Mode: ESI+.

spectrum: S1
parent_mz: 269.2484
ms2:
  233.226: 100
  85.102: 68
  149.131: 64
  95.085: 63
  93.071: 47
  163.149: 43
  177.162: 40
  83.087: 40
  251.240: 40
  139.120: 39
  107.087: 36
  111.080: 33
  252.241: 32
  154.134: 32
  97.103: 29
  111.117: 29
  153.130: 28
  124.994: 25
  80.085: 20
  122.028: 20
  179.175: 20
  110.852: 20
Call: The ion is C17H33O2+. Some main peaks are unassigned, so the spectrum may be mixed. Retention 5.6 min.

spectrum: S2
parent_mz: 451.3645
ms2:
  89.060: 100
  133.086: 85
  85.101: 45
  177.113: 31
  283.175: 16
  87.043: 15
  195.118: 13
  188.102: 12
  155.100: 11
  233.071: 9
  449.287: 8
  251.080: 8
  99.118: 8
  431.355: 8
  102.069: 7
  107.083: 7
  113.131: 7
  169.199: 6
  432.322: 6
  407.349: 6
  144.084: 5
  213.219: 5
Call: C24H51O7+; most likely C24H50O7 as [M+H]+. No structure assigned. A better scan would help confirm this. (p = 0.78). Retention 5.8 min.
Chance of each structure for C24H50O7 [M+H]+: Hexaethylene glycol monododecyl ether, CCCCCCCCCCCCOCCOCCOCCOCCOCCOCCO, p=34%; CCCCCCCCOCCOCCOCCOCCOCCOCCCCCCO, p=6%; none of these, p=60%
Annotated peaks: 283.175 = C12H27O7+; 85.101 = C6H13+

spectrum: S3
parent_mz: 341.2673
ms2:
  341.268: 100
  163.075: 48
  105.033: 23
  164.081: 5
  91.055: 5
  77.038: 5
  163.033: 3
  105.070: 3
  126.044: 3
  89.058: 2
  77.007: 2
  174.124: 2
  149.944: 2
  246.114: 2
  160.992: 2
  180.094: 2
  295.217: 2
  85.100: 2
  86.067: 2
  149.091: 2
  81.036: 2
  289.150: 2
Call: Tentative composition C18H38NaO4+. Another ion of the same compound would help confirm this. Retention 5.8 min.

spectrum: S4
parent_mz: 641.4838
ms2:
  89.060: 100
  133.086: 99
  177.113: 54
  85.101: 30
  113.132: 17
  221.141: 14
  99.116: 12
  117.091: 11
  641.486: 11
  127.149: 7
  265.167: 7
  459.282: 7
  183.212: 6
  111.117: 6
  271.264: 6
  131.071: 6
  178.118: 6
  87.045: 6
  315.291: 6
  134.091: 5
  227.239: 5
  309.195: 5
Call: [M+H]+ of C33H68O11; a weak lead is C13-Alcohol-10-ethoxylate, CCCCCCCCCCCCCOCCOCCOCCOCCOCCOCCOCCOCCOCCOCCO or something close to it. Likely class: Organooxygen compounds. (p = 0.51). Retention 6.0 min.
Chance of each structure for C33H68O11 [M+H]+: C13-Alcohol-10-ethoxylate, CCCCCCCCCCCCCOCCOCCOCCOCCOCCOCCOCCOCCOCCOCCO, p=34%; CC(C)CCCCCCCCCCOCCOCCOCCOCCOCCOCCOCCOCCOCCOCCO, p=3%; none of these, p=63%
Annotated peaks: 641.486 = C33H69O11+ precursor; 459.282 = C20H43O11+; 315.291 = C19H39O3+; 271.264 = C17H35O2+; 183.212 = C13H27+; 177.113 = C8H17O4+; 133.086 = C6H13O3+; 131.071 = C6H11O3+; 127.149 = C9H19+; 117.091 = C6H13O2+; 113.132 = C8H17+; 111.117 = C8H15+; 99.116 = C7H15+; 89.060 = C4H9O2+; 87.045 = C4H7O2+; 85.101 = C6H13+

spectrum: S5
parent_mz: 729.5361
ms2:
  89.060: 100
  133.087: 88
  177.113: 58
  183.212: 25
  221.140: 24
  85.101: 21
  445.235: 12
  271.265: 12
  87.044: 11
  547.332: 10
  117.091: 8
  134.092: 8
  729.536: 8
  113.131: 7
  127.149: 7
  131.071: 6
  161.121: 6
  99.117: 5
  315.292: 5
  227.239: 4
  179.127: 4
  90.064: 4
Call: [M+H]+ of C37H76O13; a weak lead is CCCCCCCCCCCCCOCCOCCOCCOCCOCCOCCOCCOCCOCCOCCOCCOCCO or something close to it. (p = 0.51). Retention 6.2 min.
Chance of each structure for C37H76O13 [M+H]+: CCCCCCCCCCCCCOCCOCCOCCOCCOCCOCCOCCOCCOCCOCCOCCOCCO, p=36%; CC(C)CCCCCCCCCCOCCOCCOCCOCCOCCOCCOCCOCCOCCOCCOCCOCCO, p=6%; CCCCCCC(CCCCC)COCCOCCOCCOCCOCCOCCOCCOCCOCCOCCOCCOCCO, p=5%; CCCCCCCC(CCCCC)OCCOCCOCCOCCOCCOCCOCCOCCOCCOCCOCCOCCO, p=4%; none of these, p=49%
Annotated peaks: 729.536 = C37H77O13+ precursor; 547.332 = C24H51O13+; 271.265 = C17H35O2+; 221.140 = C10H21O5+; 183.212 = C13H27+; 177.113 = C8H17O4+; 133.087 = C6H13O3+; 131.071 = C6H11O3+; 127.149 = C9H19+; 117.091 = C6H13O2+; 99.117 = C7H15+; 89.060 = C4H9O2+; 87.044 = C4H7O2+; 85.101 = C6H13+

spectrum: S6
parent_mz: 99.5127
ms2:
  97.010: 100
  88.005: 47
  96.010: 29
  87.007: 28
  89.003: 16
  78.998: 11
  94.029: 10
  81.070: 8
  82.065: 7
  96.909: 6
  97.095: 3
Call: No formula scored well. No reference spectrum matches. Retention 6.6 min.

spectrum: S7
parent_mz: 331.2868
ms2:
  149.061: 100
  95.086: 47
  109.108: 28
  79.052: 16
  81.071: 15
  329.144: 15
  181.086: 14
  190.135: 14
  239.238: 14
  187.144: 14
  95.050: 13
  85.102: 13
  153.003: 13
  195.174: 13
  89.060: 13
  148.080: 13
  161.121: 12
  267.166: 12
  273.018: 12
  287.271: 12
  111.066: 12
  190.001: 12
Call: The ion is C19H39O4+. A better scan would help confirm this. Some main peaks are unassigned, so the spectrum may be mixed. Retention 6.8 min.

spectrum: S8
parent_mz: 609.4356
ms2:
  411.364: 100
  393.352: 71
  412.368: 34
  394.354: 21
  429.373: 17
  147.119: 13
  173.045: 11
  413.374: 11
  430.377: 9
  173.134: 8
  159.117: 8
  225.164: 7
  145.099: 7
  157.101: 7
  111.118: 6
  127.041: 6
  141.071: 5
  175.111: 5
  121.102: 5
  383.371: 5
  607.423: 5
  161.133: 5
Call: The ion is C35H61O8+. A better scan would help confirm this. Retention 7.0 min.

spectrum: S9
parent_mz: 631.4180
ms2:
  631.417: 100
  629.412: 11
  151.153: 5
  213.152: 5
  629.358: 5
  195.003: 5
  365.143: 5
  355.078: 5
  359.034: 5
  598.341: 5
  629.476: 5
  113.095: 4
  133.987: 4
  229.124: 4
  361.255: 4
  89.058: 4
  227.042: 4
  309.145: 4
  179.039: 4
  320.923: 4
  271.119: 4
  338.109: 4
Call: Tentative composition C35H60NaO8+. Another ion of the same compound would help confirm this. Retention 7.0 min.

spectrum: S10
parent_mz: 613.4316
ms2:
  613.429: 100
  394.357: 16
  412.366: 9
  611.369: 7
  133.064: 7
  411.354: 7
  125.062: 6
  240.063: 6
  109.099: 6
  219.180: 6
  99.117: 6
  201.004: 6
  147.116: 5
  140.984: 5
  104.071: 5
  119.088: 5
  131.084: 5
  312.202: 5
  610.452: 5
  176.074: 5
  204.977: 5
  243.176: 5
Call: Low-mass fragments fit 104.071 C4H10NO2+, 99.117 C7H15+. No formula scored well. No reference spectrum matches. Retention 7.0 min.

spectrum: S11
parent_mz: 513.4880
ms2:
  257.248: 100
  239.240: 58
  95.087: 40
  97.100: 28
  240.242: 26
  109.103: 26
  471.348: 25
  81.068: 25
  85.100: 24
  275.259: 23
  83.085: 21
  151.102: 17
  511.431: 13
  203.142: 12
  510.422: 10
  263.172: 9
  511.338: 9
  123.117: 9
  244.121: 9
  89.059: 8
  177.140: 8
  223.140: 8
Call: Tentative composition C32H65O4+. Retention 7.3 min.

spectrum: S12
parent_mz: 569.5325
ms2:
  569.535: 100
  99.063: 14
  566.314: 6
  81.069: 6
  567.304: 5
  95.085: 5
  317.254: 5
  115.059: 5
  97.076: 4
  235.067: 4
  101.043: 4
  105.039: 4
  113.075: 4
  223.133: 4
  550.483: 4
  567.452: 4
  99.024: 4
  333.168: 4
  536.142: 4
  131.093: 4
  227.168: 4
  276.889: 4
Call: Low-mass fragments fit 97.076 C5H9N2+, 95.085 C7H11+. No formula scored well. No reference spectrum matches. Retention 7.3 min.

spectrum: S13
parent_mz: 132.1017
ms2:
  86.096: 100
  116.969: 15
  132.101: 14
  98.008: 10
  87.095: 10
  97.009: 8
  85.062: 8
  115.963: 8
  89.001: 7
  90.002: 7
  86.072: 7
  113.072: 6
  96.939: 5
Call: C6H14NO2+; most likely C6H13NO2 as [M+H]+. No structure assigned. A better scan would help confirm this. (p = 0.93). Retention 7.4 min.
Chance of each structure for C6H13NO2 [M+H]+: Leucine, CC(C)CC(N)C(=O)O, p=47%; Isoleucine, CCC(C)C(N)C(=O)O, p=6%; none of these, p=47%
Annotated peaks: 132.101 = C6H14NO2+ precursor; 86.096 = C5H12N+

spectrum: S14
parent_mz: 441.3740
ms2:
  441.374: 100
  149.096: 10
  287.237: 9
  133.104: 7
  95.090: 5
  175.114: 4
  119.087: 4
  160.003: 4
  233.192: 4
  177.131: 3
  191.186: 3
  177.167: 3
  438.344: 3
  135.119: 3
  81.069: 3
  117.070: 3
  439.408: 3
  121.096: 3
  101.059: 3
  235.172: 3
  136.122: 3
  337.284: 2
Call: C30H49O2+; most likely C30H48O2 as [M+H]+. No structure assigned. Retention 7.8 min.

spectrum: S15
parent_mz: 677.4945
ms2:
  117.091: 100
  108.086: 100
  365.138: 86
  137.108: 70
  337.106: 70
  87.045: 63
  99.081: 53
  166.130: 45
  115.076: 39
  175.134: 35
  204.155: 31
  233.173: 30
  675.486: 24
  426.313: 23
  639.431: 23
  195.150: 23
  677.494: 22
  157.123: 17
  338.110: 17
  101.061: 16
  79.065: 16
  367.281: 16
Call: Low-mass fragments fit 157.123 C9H17O2+, 137.108 C8H13N2+, 117.091 C6H13O2+, 115.076 C6H11O2+, 99.081 C6H11O+, 87.045 C4H7O2+. No formula scored well. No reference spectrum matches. Retention 7.9 min.

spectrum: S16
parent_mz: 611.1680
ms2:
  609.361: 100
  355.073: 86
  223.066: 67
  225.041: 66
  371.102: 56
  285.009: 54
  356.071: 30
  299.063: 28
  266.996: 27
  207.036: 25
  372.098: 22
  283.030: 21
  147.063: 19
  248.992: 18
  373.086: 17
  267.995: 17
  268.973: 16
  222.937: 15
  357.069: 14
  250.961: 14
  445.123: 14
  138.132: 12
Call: Likely siloxane background ion. (p = 0.95). Retention 8.0 min.

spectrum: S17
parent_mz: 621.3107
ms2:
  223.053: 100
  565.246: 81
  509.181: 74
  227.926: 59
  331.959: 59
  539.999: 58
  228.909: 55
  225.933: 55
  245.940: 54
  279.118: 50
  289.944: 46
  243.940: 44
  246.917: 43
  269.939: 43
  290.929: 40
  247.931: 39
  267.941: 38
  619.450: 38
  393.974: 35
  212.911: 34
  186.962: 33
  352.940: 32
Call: The ion is C33H51O7P2+. A better scan would help confirm this. Some main peaks are unassigned, so the spectrum may be mixed. Retention 8.2 min.

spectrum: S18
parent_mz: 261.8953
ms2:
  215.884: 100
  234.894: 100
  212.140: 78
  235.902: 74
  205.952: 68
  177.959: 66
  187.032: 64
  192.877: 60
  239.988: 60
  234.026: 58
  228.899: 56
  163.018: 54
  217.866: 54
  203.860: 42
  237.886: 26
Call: Likely inorganic or metal-containing ion. (p = 0.65). Retention 8.4 min.

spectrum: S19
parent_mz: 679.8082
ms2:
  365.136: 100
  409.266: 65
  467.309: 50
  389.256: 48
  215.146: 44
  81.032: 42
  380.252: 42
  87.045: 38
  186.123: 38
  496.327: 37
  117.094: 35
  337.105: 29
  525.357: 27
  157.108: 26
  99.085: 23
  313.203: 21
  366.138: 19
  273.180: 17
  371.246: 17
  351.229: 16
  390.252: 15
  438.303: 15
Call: Low-mass fragments fit 157.108 C6H13N4O+, 87.045 C4H7O2+. No formula scored well. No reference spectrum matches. Retention 8.6 min.

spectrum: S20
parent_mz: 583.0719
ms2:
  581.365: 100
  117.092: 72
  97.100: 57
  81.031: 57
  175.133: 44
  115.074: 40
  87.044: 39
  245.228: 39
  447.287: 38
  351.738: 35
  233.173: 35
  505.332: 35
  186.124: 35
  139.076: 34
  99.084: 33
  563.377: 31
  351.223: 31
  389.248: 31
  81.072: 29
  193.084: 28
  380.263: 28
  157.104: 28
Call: Low-mass fragments fit 139.076 C8H11O2+, 117.092 C6H13O2+, 87.044 C4H7O2+. No formula scored well. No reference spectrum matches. Retention 9.2 min.

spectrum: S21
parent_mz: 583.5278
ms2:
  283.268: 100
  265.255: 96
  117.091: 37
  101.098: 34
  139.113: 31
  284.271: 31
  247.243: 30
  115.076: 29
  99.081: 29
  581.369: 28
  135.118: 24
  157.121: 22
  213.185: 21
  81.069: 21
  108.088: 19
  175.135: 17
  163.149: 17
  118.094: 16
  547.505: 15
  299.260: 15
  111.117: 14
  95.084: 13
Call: The ion is C36H71O5+. A better scan would help confirm this. Retention 9.5 min.

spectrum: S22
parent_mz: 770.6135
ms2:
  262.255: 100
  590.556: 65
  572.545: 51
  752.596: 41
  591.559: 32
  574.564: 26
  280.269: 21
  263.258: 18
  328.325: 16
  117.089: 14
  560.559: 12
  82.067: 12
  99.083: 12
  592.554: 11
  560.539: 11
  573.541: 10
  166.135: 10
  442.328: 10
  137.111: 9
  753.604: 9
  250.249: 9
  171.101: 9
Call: The ion is C44H84NO9+. A better scan would help confirm this. Retention 9.5 min.

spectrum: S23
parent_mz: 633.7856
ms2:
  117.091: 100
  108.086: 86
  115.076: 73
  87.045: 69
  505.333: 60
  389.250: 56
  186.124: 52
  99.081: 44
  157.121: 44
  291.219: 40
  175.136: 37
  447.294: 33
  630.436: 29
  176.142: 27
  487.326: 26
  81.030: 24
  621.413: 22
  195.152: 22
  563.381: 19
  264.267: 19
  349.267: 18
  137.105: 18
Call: Low-mass fragments fit 117.091 C6H13O2+, 115.076 C6H11O2+, 99.081 C6H11O+, 87.045 C4H7O2+. No formula scored well. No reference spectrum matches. Retention 9.8 min.

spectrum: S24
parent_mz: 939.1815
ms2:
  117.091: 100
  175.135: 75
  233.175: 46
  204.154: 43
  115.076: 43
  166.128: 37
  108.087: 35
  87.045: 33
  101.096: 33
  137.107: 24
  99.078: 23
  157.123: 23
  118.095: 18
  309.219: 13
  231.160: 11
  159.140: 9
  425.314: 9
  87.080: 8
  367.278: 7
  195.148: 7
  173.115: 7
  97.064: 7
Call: Low-mass fragments fit 157.123 C9H17O2+, 137.107 C8H13N2+, 117.091 C6H13O2+, 115.076 C6H11O2+. No formula scored well. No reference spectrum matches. Retention 9.9 min.

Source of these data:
Source: Homo sapiens
Instrument: maXis
Clinical group: born by C-section
Material: stool
Extract: 90% EtOH
Treatment: antibiotic use within <6 months
Data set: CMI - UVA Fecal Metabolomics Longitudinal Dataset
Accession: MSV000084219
